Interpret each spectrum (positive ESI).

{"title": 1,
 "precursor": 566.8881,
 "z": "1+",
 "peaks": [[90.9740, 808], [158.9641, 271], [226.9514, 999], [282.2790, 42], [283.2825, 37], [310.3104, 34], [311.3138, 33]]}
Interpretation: Likely inorganic or metal-containing ion. (p = 0.80). tR 1500 s.

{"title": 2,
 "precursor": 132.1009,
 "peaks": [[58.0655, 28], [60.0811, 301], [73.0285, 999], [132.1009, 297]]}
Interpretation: Main product ions: 73.0285 C3H5O2+, 60.0811 C3H10N+. Likely formula C6H13NO2 ([M+H]+, ion C6H14NO2+). (p = 0.77). tR 1505 s.

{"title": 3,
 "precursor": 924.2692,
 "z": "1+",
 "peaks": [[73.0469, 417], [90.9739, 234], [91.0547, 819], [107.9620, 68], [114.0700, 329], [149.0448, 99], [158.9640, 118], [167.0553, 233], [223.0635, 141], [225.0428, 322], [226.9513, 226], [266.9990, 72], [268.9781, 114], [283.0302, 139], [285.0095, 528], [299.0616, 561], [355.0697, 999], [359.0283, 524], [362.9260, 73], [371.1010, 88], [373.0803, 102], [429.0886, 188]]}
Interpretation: Likely siloxane background ion. (p = 0.95). tR 1514 s.

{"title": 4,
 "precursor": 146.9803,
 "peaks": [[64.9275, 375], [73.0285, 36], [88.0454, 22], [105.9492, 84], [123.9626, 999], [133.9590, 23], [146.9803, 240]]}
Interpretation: Likely magnesium adduct ion: MgC2H4N2O2Cl+. (p = 0.69). tR 1509 s.

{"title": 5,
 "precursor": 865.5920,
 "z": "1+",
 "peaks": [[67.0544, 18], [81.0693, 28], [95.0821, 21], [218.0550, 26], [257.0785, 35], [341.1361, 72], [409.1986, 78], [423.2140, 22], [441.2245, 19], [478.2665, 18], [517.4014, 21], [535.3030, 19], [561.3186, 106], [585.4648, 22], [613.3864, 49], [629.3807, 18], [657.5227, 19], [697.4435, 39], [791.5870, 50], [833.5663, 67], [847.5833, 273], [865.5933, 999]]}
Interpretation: Neutral losses: C2H2O3 to 791.5870. By mass alone: 81.0693 C6H9+. tR 1504 s.

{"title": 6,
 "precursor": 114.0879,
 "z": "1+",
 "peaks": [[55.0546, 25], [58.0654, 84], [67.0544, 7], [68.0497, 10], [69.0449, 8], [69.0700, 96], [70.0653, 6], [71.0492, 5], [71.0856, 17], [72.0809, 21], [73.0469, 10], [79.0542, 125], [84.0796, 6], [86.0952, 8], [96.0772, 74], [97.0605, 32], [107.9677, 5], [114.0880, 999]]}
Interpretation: Neutral losses: NH3 to 97.0605, H2O to 96.0772. tR 1517 s.

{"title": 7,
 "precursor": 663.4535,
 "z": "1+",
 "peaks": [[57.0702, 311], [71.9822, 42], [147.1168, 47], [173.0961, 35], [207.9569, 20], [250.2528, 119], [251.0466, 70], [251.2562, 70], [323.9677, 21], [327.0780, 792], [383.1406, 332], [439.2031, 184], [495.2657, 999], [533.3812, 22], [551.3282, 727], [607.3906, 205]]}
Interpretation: The ion is C42H64O4P+. This scan alone may not settle the call. tR 1524 s.

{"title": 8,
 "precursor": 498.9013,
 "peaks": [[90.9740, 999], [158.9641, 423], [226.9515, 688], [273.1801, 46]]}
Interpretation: Likely salt cluster ion: C7H3O10F6Na6+. (p = 0.96). tR 1536 s.

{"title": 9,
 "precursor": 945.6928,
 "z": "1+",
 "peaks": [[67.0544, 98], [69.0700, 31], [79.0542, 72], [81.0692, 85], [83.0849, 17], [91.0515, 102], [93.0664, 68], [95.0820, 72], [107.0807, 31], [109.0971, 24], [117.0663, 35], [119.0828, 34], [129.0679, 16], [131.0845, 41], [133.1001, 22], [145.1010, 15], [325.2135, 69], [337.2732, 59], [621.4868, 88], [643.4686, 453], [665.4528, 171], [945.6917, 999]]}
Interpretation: Best ion formula, uncertain: C61H94NaO6+. tR 1519 s.

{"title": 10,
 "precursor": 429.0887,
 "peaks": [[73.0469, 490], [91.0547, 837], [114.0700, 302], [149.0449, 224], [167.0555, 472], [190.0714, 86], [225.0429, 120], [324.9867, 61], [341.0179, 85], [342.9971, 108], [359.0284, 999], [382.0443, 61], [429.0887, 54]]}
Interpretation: Likely siloxane background ion. (p = 0.95). tR 1507 s.

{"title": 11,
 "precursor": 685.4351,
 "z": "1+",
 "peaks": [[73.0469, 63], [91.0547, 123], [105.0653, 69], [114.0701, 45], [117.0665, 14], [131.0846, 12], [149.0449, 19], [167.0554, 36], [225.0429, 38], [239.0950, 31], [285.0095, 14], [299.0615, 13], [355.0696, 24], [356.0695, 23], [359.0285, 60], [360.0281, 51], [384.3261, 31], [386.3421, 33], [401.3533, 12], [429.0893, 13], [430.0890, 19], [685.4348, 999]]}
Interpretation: Likely siloxane background ion. (p = 0.95). tR 1528 s.

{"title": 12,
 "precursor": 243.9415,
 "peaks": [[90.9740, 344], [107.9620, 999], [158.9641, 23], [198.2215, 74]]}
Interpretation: Likely inorganic or metal-containing ion. (p = 0.80). tR 1503 s.

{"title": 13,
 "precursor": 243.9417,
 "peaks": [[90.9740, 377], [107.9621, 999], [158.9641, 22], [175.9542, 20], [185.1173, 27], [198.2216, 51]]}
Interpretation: Likely inorganic or metal-containing ion. (p = 0.80). tR 1532 s.

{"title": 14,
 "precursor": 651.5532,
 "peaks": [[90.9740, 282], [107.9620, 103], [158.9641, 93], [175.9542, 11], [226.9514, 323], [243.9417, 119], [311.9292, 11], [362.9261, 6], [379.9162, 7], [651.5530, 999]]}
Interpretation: Likely inorganic or metal-containing ion. (p = 0.80). tR 1534 s.

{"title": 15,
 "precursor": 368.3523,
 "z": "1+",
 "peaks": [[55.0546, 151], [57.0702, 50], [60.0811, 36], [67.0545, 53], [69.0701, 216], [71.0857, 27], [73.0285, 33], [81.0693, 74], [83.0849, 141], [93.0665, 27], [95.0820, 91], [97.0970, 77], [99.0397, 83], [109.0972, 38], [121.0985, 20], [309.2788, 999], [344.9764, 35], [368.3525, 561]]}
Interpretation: By mass alone: 83.0849 C6H11+, 81.0693 C6H9+. tR 1524 s.

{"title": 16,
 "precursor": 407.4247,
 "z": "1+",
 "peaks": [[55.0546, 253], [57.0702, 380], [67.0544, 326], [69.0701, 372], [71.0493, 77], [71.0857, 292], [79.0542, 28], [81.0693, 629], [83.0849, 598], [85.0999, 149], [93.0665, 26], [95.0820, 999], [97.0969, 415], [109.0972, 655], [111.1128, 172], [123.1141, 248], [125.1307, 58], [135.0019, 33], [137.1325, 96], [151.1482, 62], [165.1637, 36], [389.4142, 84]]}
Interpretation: The ion is C28H55O+. (p = 0.97). tR 1502 s.
Structure candidates for C28H54O [M+H]+, most likely first: octacosa-19,22-dien-10-ol, CCCCCC=CCC=CCCCCCCCCC(O)CCCCCCCCC (7%) | octacosa-19,22-dien-11-ol, CCCCCC=CCC=CCCCCCCCC(O)CCCCCCCCCC (5%) | CCCCCCCCC=CCCCCCCCCCCCCCCCCC(C)=O (in silico) (3%) | other (85%)

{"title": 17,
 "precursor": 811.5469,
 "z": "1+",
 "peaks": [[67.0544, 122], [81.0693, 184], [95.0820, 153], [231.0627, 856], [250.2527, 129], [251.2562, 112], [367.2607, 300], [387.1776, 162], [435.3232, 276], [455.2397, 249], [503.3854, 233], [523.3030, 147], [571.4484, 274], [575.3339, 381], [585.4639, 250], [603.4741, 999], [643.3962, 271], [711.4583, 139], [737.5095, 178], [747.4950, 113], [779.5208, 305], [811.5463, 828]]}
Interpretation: By mass alone: 81.0693 C6H9+. tR 1521 s.

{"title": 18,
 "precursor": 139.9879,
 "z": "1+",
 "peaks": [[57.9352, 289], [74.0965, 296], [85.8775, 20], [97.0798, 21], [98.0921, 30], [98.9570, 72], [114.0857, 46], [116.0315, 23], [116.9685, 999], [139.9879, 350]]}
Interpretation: Likely nickel adduct ion: NiC4H6N2+. (p = 0.60). tR 1532 s.

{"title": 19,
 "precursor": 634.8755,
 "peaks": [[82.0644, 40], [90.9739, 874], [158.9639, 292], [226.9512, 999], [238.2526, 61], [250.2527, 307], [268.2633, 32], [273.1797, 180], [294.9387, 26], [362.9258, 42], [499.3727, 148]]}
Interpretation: Likely inorganic or metal-containing ion. (p = 0.80). tR 1519 s.

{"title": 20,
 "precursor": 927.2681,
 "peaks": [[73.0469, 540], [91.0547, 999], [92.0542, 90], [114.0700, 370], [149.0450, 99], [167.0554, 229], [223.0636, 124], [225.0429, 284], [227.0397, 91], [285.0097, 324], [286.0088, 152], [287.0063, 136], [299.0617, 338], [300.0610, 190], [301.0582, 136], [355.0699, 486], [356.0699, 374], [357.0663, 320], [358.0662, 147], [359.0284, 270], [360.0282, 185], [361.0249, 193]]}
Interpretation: By mass alone: 167.0554 C6H7N4O2+, 149.0450 C6H5N4O+. tR 1511 s.

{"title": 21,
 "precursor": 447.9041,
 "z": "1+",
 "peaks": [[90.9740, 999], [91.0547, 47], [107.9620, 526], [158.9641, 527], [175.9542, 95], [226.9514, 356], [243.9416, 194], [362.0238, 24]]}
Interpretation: Likely inorganic or metal-containing ion. (p = 0.80). tR 1506 s.

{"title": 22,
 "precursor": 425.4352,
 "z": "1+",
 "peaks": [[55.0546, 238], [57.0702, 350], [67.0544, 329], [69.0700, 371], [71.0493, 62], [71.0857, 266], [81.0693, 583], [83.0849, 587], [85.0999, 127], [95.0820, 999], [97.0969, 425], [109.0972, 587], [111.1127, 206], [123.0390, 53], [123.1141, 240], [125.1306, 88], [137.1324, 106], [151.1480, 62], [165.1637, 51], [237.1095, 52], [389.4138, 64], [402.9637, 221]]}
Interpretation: The ion is C28H57O2+. Another ion of the same compound would help confirm this. (p = 0.93). tR 1502 s.

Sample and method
Organism: Caenorhabditis elegans
Instrument: Q Exactive HF
Study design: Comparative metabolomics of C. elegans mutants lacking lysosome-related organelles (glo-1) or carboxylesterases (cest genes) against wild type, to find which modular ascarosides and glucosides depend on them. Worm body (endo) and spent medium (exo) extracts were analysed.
Sample metadata: genotype: cest-33 mutant; material: worm body (endo-metabolome); method: positive ion mode
Title: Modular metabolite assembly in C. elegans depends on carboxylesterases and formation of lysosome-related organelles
